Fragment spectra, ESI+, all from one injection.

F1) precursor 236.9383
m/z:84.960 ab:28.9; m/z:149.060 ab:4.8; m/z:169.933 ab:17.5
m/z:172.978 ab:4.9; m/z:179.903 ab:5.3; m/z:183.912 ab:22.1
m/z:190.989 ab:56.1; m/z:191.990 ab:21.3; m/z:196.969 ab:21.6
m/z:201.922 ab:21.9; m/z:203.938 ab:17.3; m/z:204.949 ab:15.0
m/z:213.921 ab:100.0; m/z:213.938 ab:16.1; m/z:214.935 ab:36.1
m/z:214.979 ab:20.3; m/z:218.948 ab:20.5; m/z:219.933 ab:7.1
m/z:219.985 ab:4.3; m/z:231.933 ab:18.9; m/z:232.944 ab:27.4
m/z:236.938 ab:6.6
Reads as inorganic or metal-containing ion. Confidence 0.80. Observed at 0.5 min.

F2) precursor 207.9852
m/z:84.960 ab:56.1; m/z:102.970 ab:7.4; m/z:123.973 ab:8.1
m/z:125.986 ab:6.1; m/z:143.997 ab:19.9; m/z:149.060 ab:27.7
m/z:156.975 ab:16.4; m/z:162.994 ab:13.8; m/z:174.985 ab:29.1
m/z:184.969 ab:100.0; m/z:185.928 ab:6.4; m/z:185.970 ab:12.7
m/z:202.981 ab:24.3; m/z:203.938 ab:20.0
Reads as inorganic or metal-containing ion. Confidence 0.80. Observed at 0.5 min.

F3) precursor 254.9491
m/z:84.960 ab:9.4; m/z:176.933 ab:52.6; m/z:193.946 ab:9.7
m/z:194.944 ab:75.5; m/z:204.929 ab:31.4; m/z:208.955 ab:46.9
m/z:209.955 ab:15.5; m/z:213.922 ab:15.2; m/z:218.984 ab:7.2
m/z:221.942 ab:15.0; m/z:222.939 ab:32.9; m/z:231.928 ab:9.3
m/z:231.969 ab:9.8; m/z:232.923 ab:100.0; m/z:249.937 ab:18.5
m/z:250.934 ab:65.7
Reads as inorganic or metal-containing ion. Confidence 0.80. Observed at 0.6 min.

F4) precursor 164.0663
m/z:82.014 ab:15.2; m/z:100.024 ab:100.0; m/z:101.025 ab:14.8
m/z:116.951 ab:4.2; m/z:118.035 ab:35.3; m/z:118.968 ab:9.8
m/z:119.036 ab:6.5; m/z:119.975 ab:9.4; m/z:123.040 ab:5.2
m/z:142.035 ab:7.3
Likely magnesium adduct ion: MgC6H10N3O+. Confidence 0.87. Observed at 0.6 min.

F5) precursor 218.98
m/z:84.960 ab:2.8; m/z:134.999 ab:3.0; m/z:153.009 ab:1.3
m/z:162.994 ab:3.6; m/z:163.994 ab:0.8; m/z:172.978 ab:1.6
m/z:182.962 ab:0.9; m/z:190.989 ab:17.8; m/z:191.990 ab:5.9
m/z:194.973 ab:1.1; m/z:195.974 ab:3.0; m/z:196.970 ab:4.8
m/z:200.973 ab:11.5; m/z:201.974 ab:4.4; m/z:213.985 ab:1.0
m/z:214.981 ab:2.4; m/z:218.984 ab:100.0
Reads as inorganic or metal-containing ion. This scan alone may not settle the call. Confidence 0.78. Observed at 0.6 min.

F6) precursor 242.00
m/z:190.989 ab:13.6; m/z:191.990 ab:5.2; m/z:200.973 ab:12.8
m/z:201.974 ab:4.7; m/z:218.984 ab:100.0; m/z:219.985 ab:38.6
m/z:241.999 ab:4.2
Reads as inorganic or metal-containing ion. Confidence 0.80. Observed at 0.6 min.

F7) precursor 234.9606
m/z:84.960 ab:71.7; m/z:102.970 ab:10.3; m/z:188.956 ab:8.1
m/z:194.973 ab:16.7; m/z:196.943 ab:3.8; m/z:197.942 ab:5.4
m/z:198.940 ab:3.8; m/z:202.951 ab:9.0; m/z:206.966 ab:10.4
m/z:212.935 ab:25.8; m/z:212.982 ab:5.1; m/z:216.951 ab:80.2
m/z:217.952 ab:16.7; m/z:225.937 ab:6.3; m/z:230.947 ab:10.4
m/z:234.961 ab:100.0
Reads as inorganic or metal-containing ion. Confidence 0.80. Observed at 0.6 min.

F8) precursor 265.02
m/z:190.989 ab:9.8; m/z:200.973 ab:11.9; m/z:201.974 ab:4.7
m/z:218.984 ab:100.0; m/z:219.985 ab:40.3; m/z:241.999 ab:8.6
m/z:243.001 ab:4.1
Reads as inorganic or metal-containing ion. Confidence 0.80. Observed at 0.6 min.

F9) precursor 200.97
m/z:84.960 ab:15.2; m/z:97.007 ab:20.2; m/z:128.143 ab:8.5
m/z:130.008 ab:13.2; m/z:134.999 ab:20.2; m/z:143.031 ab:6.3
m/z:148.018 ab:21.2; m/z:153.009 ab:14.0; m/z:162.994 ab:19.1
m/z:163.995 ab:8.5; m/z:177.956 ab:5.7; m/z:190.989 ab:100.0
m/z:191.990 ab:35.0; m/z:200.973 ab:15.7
Likely calcium adduct ion: CaC6H4NO3Na+. Confidence 0.53. Observed at 0.6 min.

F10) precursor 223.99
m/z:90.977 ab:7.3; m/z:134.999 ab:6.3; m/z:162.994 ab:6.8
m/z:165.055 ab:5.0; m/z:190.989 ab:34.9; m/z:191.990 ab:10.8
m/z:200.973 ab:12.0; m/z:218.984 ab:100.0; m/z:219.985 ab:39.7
Reads as metal adduct ion. Confidence 0.58. Observed at 0.6 min.

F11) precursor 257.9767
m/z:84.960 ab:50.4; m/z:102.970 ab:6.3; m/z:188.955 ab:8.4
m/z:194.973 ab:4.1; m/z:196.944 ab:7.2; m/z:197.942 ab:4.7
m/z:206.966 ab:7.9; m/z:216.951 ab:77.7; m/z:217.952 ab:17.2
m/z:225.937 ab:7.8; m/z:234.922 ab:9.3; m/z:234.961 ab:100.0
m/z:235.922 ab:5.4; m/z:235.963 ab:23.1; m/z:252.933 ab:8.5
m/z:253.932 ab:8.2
Reads as inorganic or metal-containing ion. Confidence 0.80. Observed at 0.6 min.

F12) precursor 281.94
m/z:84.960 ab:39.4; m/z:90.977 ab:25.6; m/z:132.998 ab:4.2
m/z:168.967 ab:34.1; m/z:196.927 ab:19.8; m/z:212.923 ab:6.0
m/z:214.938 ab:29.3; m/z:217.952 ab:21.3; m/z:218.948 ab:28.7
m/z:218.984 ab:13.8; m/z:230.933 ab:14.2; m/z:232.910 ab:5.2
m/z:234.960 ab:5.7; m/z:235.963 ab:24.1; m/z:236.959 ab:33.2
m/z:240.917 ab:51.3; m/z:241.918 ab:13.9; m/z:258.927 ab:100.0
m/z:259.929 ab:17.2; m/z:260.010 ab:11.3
Reads as inorganic or metal-containing ion. Confidence 0.80. Observed at 0.6 min.

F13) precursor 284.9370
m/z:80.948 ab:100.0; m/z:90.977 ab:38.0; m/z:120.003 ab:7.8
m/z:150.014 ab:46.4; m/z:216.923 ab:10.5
Reads as inorganic or metal-containing ion. Confidence 0.80. Observed at 0.6 min.

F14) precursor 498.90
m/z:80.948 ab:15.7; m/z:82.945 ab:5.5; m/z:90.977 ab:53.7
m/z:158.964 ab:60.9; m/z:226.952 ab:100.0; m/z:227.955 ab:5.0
Likely salt cluster ion: C7H3O10F6Na6+. Confidence 0.96. Observed at 0.6 min.

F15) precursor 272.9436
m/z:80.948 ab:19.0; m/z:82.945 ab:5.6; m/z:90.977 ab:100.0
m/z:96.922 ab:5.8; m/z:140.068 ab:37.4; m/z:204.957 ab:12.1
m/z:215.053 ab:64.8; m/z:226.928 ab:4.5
Reads as inorganic or metal-containing ion. Confidence 0.80. Observed at 0.6 min.

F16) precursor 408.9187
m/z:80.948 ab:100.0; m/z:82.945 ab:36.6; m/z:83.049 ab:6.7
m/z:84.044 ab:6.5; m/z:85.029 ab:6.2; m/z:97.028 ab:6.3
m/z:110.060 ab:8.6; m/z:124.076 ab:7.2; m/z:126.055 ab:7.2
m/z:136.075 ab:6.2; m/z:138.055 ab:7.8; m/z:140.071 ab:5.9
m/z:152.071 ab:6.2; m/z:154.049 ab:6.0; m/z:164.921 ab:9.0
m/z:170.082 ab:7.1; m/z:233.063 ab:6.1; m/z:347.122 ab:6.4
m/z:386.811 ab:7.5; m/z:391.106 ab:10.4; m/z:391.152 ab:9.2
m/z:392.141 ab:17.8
Reads as inorganic or metal-containing ion. This scan alone may not settle the call. Confidence 0.78. Observed at 0.6 min.

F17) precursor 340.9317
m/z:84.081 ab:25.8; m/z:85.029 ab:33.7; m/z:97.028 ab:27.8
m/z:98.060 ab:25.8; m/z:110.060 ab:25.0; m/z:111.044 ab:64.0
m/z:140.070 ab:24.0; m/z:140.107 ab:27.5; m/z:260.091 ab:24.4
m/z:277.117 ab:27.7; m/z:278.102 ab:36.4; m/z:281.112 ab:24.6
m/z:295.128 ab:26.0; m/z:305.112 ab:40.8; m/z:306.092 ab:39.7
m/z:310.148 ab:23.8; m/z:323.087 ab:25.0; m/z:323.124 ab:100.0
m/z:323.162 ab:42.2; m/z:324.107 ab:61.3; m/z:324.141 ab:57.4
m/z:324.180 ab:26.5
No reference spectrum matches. Formula: undetermined. Fragments with one fitting formula: 98.060 C5H8NO+, 97.028 C5H5O2+, 85.029 C4H5O2+, 84.081 C5H10N+. Often a marker: 84.081 (lysine or pipecolate immonium); isomers are possible. Observed at 0.6 min.

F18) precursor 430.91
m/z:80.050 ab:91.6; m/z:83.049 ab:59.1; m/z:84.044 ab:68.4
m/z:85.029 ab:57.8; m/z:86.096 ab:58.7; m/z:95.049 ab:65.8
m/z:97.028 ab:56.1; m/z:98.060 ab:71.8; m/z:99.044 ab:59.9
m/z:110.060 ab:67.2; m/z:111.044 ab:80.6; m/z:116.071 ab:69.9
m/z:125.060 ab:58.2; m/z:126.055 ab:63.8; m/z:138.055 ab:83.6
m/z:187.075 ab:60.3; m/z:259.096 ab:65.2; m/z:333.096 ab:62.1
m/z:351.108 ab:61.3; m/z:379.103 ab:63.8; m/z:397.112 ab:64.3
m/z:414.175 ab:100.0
Reads as inorganic or metal-containing ion. This scan alone may not settle the call. Confidence 0.74. Observed at 0.6 min.

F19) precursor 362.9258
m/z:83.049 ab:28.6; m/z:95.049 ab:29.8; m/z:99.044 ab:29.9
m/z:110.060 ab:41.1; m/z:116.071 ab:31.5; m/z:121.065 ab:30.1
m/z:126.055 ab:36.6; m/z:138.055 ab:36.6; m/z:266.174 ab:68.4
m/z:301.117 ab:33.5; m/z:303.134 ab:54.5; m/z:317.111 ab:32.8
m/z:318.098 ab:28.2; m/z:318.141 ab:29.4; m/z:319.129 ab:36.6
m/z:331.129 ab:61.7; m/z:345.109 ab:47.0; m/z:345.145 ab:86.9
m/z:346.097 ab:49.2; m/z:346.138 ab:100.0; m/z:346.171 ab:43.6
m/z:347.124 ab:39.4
Reads as inorganic or metal-containing ion. This scan alone may not settle the call. Confidence 0.78. Observed at 0.6 min.

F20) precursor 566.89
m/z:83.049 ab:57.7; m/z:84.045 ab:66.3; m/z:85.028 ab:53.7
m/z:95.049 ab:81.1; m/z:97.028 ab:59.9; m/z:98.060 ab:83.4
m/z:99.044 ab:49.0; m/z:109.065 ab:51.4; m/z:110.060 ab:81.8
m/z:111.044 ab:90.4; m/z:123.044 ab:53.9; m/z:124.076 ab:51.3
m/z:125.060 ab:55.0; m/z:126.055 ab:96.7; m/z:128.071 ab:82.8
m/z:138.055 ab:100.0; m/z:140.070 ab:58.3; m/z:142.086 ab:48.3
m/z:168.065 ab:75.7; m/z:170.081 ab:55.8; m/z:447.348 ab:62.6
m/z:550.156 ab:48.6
Reads as inorganic or metal-containing ion. This scan alone may not settle the call. Confidence 0.56. Observed at 0.6 min.

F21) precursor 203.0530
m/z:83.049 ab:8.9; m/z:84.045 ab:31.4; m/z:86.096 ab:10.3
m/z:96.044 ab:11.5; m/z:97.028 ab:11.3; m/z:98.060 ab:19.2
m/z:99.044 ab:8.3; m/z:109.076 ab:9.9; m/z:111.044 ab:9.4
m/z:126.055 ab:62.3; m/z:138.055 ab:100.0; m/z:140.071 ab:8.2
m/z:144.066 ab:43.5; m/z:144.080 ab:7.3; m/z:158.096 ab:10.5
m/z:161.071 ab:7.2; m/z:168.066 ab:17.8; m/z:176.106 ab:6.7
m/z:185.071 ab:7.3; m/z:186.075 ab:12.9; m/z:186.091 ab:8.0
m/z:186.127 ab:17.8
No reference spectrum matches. Formula: undetermined. Fragments with one fitting formula: 138.055 C7H8NO2+, 126.055 C6H8NO2+, 98.060 C5H8NO+, 97.028 C5H5O2+, 96.044 C5H6NO+, 84.045 C4H6NO+. Often a marker: 84.045 (glutamate or glutamine fragment); isomers are possible. Observed at 0.6 min.

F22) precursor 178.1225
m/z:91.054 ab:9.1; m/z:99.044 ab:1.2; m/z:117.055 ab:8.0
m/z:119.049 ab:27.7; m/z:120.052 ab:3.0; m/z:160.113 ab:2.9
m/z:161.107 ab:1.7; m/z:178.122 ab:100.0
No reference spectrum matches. Formula: undetermined. Fragments with one fitting formula: 160.113 C11H14N+, 91.054 C7H7+. Often a marker: 91.054 (benzyl or tropylium); isomers are possible. Observed at 0.6 min.

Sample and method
Source given for the study: environmental samples
MS platform: Q Exactive
Preparation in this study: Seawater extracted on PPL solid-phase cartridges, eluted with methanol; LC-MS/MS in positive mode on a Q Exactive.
Material: seawater dissolved organic matter
Extract: PPL solid-phase extraction
Method: positive mode
Project: Marine DOM Hawaii K-Bay Survey
Tags: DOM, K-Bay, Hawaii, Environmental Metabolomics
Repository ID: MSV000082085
